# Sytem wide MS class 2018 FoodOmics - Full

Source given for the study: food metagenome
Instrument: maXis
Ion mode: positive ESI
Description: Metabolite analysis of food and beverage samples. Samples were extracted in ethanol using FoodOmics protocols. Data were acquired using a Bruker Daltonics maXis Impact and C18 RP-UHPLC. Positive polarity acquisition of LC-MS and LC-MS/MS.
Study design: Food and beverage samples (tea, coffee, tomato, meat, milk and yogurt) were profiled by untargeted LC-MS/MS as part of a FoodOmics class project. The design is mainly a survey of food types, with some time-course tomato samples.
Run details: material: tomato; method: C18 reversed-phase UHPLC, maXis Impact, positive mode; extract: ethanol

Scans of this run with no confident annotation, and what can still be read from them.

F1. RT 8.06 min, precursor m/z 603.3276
120.9676  8
125.0983  8
171.1027  5 C9H15O3+
189.1140  4 C9H17O4+
227.1303  7 C12H19O4+
347.0880  5 C12H21NaO8P+
415.2198  6
433.2346  6
483.3683  21 C26H52NaO6+
484.3734  8
505.3506  100 C28H50NaO6+ (loss of H3PO4)
506.3549  41
507.3586  6
523.3609  5 C28H52NaO7+ (loss of HPO3)
603.3262  58 C28H53NaO10P+ precursor
Tentatively the lipid PA 25:1;O2 (C28H53O10P, [M+Na]+).

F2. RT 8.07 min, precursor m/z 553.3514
95.0843  11
98.9862  8
107.0851  7 C8H11+
109.1021  6 C8H13+
125.0973  10 C8H13O+
155.0097  38
217.1454  8 C11H21O4+
239.2405  11
240.2408  12
313.2733  47 C19H37O3+
314.2796  7
393.2384  6
455.3749  100 C27H51O5+ (loss of H3PO4)
456.3798  39
457.3734  6
515.3621  11
551.3370  8
Tentatively the lipid PA 24:0;O (C27H53O9P, [M+H]+).

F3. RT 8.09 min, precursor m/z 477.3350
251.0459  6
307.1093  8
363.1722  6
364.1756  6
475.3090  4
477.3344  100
The ion is C30H46NaO3+. This ion alone may not settle the call.

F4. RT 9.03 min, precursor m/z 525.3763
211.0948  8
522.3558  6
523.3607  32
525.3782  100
Ion C28H54NaO7+, likely [M+Na]+ of C28H54O7; structure open.
